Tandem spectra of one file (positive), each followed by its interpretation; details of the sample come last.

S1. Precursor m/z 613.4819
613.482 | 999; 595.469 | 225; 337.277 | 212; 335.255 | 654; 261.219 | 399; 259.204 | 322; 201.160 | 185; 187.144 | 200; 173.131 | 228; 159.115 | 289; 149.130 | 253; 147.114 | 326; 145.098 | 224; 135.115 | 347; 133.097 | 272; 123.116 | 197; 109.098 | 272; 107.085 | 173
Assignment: Ion formula C39H65O5+; adduct and structure open. This scan alone may not settle the call. Much of the strong signal is not assigned to this ion. Elutes at 498 s.

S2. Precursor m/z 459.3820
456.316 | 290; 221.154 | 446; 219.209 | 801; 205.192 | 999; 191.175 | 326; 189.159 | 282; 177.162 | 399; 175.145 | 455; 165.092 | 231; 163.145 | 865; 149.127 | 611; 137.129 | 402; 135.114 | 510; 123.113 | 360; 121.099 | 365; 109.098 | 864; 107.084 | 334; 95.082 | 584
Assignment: Small ions: 165.092 C10H13O2+. No formula scored well. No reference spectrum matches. Elutes at 501 s.

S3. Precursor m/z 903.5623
903.561 | 641 [C55H75N4O7+ precursor]; 886.563 | 96; 885.556 | 202 [C55H73N4O6+ loss of H2O]; 627.272 | 83; 626.269 | 393; 625.265 | 999 [C35H37N4O7+]; 624.259 | 89; 608.261 | 50 [C37H38NO7+]; 607.254 | 212 [C35H35N4O6+]; 581.277 | 138 [C34H37N4O5+]; 566.248 | 127; 565.244 | 379 [C33H33N4O5+]; 539.259 | 168; 538.255 | 366; 537.249 | 235 [C32H33N4O4+]; 522.250 | 53 [C30H36NO7+]; 521.255 | 97; 503.240 | 139
Assignment: C55H75N4O7+; most likely C55H74N4O7 as [M+H]+. No structure assigned. This scan alone may not settle the call. Confidence 0.71. Elutes at 501 s.

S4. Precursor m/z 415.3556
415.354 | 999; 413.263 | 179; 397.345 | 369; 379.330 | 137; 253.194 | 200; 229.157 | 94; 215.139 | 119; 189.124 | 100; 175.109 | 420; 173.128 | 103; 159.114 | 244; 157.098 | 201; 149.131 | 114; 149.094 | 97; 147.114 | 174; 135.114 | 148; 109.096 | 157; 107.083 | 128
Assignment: Losses from the precursor: H2O to 397.345. No formula scored well. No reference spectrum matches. Elutes at 503 s.

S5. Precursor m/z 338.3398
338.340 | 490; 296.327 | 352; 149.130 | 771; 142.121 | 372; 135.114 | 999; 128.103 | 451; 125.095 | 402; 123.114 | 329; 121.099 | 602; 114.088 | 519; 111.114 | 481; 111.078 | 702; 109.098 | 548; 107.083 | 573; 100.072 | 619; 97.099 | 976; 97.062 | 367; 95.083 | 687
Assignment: Ion formula C22H44NO+; adduct and structure open. This scan alone may not settle the call. Much of the strong signal is not assigned to this ion. Elutes at 506 s.

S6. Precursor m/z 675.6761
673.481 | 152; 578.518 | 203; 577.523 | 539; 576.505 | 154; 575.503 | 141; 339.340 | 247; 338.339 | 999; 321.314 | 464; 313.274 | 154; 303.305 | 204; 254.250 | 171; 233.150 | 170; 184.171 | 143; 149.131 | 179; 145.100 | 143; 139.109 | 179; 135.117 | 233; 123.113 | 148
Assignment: Ion formula probably C44H87N2O2+. This scan alone may not settle the call. Elutes at 506 s.

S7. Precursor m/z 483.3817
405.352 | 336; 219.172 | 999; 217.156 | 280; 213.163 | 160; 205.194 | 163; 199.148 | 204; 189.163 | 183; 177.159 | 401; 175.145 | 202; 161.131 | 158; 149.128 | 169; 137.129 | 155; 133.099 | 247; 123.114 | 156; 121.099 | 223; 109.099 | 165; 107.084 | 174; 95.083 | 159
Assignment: Ion formula C32H51O3+; adduct and structure open. This scan alone may not settle the call. Much of the strong signal is not assigned to this ion. Elutes at 506 s.

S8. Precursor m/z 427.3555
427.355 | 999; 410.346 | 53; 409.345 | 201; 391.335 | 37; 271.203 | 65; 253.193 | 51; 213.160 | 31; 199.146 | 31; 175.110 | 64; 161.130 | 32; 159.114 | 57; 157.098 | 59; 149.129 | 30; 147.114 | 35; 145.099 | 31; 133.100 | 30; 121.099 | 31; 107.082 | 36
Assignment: Ion formula C29H47O2+; adduct and structure open. This scan alone may not settle the call. Elutes at 507 s.

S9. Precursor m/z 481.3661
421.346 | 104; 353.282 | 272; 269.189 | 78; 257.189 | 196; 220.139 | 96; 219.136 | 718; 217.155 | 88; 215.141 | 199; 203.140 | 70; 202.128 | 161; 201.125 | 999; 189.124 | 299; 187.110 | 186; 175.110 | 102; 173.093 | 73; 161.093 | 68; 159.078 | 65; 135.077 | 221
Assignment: Ion formula probably C32H49O3+. This scan alone may not settle the call. Much of the strong signal is not assigned to this ion. Elutes at 512 s.

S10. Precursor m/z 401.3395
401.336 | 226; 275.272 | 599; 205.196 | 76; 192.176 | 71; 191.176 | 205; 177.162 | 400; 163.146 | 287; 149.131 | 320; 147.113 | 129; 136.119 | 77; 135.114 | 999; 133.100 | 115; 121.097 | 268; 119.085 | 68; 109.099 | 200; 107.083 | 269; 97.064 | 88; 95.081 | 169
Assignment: Small ions: 121.097 C4H13N2O2+, 119.085 C9H11+. No formula scored well. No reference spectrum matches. Elutes at 513 s.

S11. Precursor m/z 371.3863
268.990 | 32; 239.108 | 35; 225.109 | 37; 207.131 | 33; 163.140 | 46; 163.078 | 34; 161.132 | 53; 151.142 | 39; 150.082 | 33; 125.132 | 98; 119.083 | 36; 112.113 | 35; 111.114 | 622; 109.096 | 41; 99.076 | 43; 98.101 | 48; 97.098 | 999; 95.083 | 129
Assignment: Ion formula probably C24H51O2+. This scan alone may not settle the call. Much of the strong signal is not assigned to this ion. Elutes at 514 s.

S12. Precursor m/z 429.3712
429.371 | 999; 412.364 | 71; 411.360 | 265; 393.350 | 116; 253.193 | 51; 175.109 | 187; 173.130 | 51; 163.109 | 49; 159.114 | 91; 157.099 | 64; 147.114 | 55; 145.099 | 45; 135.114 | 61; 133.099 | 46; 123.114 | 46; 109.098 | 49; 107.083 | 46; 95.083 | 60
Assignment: Ion formula C29H49O2+; adduct and structure open. This scan alone may not settle the call. Elutes at 515 s.

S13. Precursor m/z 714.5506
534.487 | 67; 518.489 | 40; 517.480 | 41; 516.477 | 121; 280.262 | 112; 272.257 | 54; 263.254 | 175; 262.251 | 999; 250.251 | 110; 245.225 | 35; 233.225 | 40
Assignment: Ion formula C40H76NO9+; adduct and structure open. Another ion of the same compound would help confirm this. Elutes at 516 s.

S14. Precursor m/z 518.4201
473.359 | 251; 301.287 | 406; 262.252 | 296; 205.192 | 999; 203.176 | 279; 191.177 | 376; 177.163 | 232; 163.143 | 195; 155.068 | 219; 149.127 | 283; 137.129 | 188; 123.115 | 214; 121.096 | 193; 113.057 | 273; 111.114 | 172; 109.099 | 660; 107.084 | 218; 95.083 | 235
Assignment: Ion formula probably C32H56NO4+. Much of the strong signal is not assigned to this ion. Elutes at 516 s.

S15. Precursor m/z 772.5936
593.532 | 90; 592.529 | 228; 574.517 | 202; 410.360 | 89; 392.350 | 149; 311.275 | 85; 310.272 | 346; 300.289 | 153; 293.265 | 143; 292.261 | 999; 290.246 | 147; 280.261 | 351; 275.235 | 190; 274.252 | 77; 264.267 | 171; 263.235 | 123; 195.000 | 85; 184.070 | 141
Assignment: Ion formula probably C43H82NO10+. This scan alone may not settle the call. Elutes at 518 s.

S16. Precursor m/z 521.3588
521.359 | 999 [C32H50NaO4+ precursor]; 504.371 | 6; 461.340 | 20 [C30H46NaO2+ loss of C2H4O2]; 443.323 | 6; 414.337 | 5; 364.271 | 8; 201.124 | 8 [C12H18NaO+]; 175.074 | 5 [C11H11O2+]; 163.142 | 7; 145.101 | 6 [C11H13+]; 135.114 | 10; 125.058 | 7 [C5H10NaO2+]
Assignment: C32H50NaO4+; most likely C32H50O4 as [M+Na]+. No structure assigned. Confidence 0.87. Elutes at 520 s.
Structure candidates for C32H50O4 [M+Na]+, most likely first: CC(=O)OC1CCC2(C)C(CCC3(C)C2CC=C2C4CC(C)(C)CCC4(C)CCC23C)C1(C)C(=O)O: 0.44 | CC(=O)OC=C(CCC(C)C1CC=C2C3=C(C(O)CC21C)C1(C)CCC(O)C(C)(C)C1CC3)C(C)C: 0.04 | other: 0.52

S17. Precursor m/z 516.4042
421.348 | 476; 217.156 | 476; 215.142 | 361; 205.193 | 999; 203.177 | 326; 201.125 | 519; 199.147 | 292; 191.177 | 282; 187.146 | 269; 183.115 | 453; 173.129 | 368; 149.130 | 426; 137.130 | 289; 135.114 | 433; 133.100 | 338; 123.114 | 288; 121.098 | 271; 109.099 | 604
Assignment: Ion formula probably C32H54NO4+. This scan alone may not settle the call. Much of the strong signal is not assigned to this ion. Elutes at 520 s.

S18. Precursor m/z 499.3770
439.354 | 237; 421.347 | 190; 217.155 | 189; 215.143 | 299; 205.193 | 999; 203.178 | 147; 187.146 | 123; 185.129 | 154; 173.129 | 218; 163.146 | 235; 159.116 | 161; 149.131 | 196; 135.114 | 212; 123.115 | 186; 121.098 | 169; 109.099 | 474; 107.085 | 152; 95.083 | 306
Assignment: Ion formula C32H51O4+; adduct and structure open. This scan alone may not settle the call. Much of the strong signal is not assigned to this ion. Elutes at 520 s.

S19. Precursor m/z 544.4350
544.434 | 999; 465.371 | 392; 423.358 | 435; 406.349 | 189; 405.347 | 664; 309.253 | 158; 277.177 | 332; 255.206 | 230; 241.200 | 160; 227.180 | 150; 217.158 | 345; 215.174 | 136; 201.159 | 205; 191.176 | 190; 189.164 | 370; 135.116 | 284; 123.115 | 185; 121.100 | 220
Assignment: Ion formula probably C34H58NO4+. Much of the strong signal is not assigned to this ion. Elutes at 521 s.

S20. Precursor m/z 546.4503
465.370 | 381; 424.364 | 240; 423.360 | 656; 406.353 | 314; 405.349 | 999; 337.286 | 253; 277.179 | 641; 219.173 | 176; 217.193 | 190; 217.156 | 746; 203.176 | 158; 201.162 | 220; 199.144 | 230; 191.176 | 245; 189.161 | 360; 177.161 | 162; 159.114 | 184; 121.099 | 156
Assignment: Ion formula probably C34H60NO4+. This scan alone may not settle the call. Much of the strong signal is not assigned to this ion. Elutes at 522 s.

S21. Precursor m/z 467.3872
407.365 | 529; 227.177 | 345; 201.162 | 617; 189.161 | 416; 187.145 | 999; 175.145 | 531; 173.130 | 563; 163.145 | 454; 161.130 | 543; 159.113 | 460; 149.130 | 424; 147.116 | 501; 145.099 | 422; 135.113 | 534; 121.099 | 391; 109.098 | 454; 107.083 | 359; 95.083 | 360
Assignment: Ion formula C32H51O2+; adduct and structure open. Much of the strong signal is not assigned to this ion. Elutes at 524 s.

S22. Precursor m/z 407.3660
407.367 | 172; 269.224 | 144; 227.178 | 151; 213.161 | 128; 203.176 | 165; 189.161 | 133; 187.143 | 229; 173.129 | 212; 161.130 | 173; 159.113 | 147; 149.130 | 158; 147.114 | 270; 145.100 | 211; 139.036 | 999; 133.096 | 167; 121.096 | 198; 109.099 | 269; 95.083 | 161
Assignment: Ion formula C30H47+; adduct and structure open. This scan alone may not settle the call. Much of the strong signal is not assigned to this ion. Elutes at 524 s.

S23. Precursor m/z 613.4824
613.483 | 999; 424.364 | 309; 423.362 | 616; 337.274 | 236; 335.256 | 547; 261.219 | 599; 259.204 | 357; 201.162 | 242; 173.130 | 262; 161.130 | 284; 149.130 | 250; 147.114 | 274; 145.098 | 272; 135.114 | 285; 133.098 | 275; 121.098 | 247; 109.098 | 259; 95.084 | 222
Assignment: Ion formula C39H65O5+; adduct and structure open. This scan alone may not settle the call. Much of the strong signal is not assigned to this ion. Elutes at 526 s.

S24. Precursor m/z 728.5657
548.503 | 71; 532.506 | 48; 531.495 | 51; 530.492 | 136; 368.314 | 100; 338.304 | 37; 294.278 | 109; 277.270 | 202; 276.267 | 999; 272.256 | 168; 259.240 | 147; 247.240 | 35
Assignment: Ion formula C41H78NO9+; adduct and structure open. This scan alone may not settle the call. Elutes at 528 s.

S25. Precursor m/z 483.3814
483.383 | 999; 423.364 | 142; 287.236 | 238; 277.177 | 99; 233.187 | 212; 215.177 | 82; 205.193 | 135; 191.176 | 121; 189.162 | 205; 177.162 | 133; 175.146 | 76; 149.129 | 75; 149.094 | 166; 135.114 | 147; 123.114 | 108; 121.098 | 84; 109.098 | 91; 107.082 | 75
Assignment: Ion formula probably C32H51O3+. This scan alone may not settle the call. Elutes at 531 s.

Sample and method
Source: Atta texana
MS platform: maXis
Material: fungus garden
Setting: fungus garden layer A
Extract: dichloromethane-methanol (2:1)
Method: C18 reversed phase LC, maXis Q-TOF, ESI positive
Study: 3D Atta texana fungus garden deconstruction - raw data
